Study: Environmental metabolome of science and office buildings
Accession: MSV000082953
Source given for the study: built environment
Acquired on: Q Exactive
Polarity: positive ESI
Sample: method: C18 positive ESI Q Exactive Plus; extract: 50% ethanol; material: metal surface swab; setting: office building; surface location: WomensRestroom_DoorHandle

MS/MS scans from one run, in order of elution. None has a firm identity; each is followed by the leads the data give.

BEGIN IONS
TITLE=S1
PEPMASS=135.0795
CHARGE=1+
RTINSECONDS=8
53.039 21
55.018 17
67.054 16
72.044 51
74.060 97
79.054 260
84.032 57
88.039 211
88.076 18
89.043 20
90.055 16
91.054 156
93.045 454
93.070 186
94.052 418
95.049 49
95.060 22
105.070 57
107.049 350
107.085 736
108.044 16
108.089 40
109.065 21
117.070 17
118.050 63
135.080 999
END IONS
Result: Losses from the precursor: CO to 107.085, C2H4 to 107.049, C2H2O to 93.070. By mass alone: 107.085 C8H11+, 107.049 C7H7O+, 105.070 C8H9+, 95.049 C6H7O+, 93.070 C7H9+, 93.045 C5H5N2+, 91.054 C7H7+, 79.054 C6H7+. Often a marker: 91.054 (benzyl or tropylium); isomers are possible. Formula: undetermined. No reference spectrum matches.

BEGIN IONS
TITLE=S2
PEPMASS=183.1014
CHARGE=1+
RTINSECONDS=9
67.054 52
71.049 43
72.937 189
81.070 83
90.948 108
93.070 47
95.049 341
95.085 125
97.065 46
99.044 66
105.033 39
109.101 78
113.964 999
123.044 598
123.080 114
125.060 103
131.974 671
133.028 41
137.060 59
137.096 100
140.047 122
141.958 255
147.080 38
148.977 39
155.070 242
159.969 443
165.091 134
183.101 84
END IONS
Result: Likely formula C10H14O3 ([M+H]+, ion C10H15O3+). Some main peaks are unassigned, so the spectrum may be mixed.

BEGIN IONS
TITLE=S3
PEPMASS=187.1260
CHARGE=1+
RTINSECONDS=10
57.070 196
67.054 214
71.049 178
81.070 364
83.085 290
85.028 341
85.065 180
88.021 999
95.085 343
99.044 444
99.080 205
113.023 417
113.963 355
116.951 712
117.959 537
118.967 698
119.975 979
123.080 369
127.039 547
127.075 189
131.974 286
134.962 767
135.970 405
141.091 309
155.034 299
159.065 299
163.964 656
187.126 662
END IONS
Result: Reads as inorganic or metal-containing ion. A better scan would help confirm this.

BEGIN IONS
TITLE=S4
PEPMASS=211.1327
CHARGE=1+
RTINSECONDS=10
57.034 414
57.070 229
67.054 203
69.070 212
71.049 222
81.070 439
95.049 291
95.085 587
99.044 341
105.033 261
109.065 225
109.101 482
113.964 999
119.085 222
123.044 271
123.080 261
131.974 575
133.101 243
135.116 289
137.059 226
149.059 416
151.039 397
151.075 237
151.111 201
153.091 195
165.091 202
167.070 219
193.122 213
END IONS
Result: Likely formula C12H18O3 ([M+H]+, ion C12H19O3+).
Peak assignments: m/z 193.122 C12H17O2+ loss of H2O; m/z 167.070 C9H11O3+ loss of C3H8; m/z 165.091 C10H13O2+ loss of C2H6O; m/z 153.091 C9H13O2+ loss of C3H6O; m/z 151.111 C10H15O+ loss of C2H4O2; m/z 151.075 C9H11O2+ loss of C3H8O; m/z 149.059 C9H9O2+ loss of C3H10O; m/z 137.059 C8H9O2+ loss of C4H10O; m/z 135.116 C10H15+ loss of C2H4O3; m/z 133.101 C10H13+ loss of C2H6O3; m/z 123.080 C8H11O+ loss of C4H8O2; m/z 123.044 C7H7O2+ loss of C5H12O; m/z 119.085 C9H11+ loss of C3H8O3; m/z 109.101 C8H13+; m/z 109.065 C7H9O+; m/z 105.033 C7H5O+; m/z 99.044 C5H7O2+; m/z 95.085 C7H11+; m/z 95.049 C6H7O+; m/z 81.070 C6H9+; m/z 71.049 C4H7O+; m/z 69.070 C5H9+; m/z 67.054 C5H7+; m/z 57.070 C4H9+; m/z 57.034 C3H5O+

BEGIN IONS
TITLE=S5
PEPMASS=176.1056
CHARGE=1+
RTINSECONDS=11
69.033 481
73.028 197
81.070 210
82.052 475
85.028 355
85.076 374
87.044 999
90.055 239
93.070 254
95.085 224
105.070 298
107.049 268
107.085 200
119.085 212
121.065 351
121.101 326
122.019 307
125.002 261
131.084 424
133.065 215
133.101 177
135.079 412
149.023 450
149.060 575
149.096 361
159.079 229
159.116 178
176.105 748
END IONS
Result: Losses from the precursor: NH3 to 159.079, HCN to 149.096, HNCO to 133.101, CH3NO to 131.084. By mass alone: 149.096 C10H13O+, 133.101 C10H13+, 121.101 C9H13+, 121.065 C8H9O+, 119.085 C9H11+, 107.085 C8H11+, 107.049 C7H7O+, 105.070 C8H9+, 95.085 C7H11+, 93.070 C7H9+, 81.070 C6H9+, 69.033 C4H5O+. Formula: undetermined. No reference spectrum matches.

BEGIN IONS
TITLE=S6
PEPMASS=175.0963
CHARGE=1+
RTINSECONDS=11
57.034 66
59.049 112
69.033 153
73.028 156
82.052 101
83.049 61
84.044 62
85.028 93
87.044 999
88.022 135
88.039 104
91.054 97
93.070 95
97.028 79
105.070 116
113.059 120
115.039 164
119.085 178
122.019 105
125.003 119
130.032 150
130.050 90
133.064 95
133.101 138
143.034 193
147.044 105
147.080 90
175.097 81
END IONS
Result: Ion formula probably C8H15O4+.
Peak assignments: m/z 175.097 precursor; m/z 115.039 C5H7O3+ loss of C3H8O; m/z 113.059 C6H9O2+ loss of C2H6O2; m/z 97.028 C5H5O2+ loss of C3H10O2; m/z 93.070 C7H9+ loss of CH6O4; m/z 91.054 C7H7+ loss of CH8O4; m/z 87.044 C4H7O2+ loss of C4H8O2; m/z 85.028 C4H5O2+ loss of C4H10O2; m/z 83.049 C5H7O+ loss of C3H8O3; m/z 73.028 C3H5O2+; m/z 69.033 C4H5O+; m/z 59.049 C3H7O+; m/z 57.034 C3H5O+

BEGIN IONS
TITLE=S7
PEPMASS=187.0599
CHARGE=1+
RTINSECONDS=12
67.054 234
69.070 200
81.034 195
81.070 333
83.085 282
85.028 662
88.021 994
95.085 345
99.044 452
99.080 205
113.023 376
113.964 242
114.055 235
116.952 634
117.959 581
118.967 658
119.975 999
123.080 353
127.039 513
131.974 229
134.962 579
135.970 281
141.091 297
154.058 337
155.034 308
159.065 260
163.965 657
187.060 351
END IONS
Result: Composition C8H11O5+; not identified further. A better scan would help confirm this.

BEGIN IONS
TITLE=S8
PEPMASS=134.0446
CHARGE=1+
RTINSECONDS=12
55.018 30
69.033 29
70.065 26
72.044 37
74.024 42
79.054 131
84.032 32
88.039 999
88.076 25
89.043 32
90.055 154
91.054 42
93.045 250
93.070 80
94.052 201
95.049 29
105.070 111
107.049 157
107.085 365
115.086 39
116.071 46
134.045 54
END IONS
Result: [M+H]+ of C4H7NO4; best candidate, uncertain: Aspartic acid, NC(CC(=O)O)C(=O)O.

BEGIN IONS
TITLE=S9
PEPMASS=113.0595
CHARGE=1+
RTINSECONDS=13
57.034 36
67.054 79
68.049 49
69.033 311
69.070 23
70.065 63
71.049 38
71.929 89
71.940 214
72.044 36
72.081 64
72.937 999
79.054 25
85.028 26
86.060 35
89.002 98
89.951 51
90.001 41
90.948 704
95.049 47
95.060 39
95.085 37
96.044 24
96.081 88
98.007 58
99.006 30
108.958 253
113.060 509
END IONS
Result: Composition C6H9O2+; not identified further. A better scan would help confirm this. Some main peaks are unassigned, so the spectrum may be mixed.

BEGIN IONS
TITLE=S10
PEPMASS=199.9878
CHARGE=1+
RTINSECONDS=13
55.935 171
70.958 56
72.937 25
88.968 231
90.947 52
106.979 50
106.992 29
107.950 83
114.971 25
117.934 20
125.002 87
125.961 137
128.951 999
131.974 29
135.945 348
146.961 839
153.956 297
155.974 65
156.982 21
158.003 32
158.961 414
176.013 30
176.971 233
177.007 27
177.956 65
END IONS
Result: Reads as inorganic or metal-containing ion.

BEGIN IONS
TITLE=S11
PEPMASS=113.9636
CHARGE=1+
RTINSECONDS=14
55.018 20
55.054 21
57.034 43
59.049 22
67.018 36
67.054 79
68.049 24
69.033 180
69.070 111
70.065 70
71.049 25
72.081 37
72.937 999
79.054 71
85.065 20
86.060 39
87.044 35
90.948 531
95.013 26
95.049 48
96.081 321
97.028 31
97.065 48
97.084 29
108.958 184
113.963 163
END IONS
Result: Probably not a sample metabolite as such: iron adduct ion, FeC2H4NO+. A better scan would help confirm this.

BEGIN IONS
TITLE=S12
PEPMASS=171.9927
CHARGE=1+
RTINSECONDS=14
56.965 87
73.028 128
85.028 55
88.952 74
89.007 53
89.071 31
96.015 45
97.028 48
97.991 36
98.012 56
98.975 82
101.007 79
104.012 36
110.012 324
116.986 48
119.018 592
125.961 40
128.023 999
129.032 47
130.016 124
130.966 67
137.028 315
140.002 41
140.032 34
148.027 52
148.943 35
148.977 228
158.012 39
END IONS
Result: Reads as inorganic or metal-containing ion. A better scan would help confirm this.

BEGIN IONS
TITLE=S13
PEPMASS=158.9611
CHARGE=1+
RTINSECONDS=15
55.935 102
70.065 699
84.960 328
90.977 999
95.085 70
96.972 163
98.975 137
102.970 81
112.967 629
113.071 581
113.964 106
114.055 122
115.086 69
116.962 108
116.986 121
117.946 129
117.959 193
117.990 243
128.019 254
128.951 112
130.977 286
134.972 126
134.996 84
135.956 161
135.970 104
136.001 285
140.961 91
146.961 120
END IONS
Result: Reads as inorganic or metal-containing ion.

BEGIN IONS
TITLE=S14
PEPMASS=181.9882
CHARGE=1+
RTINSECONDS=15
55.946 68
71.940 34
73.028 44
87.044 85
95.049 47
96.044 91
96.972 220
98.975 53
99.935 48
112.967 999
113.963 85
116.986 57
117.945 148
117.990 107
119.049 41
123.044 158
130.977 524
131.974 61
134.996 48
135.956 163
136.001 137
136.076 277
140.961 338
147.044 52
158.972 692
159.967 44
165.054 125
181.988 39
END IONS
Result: Reads as inorganic or metal-containing ion. A better scan would help confirm this.

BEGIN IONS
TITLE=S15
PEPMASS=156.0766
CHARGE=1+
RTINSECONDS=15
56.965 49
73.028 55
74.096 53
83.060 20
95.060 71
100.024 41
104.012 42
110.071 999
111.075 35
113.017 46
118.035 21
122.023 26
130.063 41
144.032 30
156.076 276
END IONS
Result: [M+H]+ of C6H9N3O2; best candidate, uncertain: histidine, NC(Cc1c[nH]cn1)C(=O)O. A better scan would help confirm this.
Candidates for C6H9N3O2 [M+H]+, with the chance of each: histidine, NC(Cc1c[nH]cn1)C(=O)O, p=0.54; none of these, p=0.46
Peak assignments: m/z 156.076 precursor; m/z 110.071 C5H8N3+ loss of CH2O2; m/z 95.060 C5H7N2+ loss of CH3NO2; m/z 73.028 C3H5O2+ loss of C3H5N3

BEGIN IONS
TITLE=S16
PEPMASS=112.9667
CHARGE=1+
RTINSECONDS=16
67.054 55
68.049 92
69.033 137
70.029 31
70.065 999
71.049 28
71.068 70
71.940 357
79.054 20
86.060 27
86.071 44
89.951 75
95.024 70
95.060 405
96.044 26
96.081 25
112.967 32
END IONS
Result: Formula: undetermined. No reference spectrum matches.

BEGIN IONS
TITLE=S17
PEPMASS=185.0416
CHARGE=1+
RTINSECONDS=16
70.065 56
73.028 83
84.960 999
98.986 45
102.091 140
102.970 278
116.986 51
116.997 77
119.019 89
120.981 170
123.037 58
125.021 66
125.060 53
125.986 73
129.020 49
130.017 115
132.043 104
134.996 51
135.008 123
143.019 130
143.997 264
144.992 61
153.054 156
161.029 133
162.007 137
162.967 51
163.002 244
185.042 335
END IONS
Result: Ion formula probably C6H10NaO5+. The call may need more than this one scan. Some main peaks are unassigned, so the spectrum may be mixed.

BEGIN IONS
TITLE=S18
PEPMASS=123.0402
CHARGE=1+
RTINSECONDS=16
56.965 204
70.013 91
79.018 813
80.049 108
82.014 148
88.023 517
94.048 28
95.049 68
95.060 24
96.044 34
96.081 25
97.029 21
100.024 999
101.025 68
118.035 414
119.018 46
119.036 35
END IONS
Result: Probably not a sample metabolite as such: magnesium adduct ion, MgC4H7N2O+. A better scan would help confirm this.

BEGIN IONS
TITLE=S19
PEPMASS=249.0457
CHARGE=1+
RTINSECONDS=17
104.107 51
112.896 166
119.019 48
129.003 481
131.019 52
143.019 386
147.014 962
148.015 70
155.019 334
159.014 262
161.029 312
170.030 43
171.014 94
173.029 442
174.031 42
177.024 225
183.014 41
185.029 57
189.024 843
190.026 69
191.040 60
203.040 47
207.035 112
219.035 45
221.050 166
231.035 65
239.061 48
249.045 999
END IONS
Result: Losses from the precursor: CO to 221.050, C2H2O to 207.035, C2H4O2 to 189.024. Formula: undetermined. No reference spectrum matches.
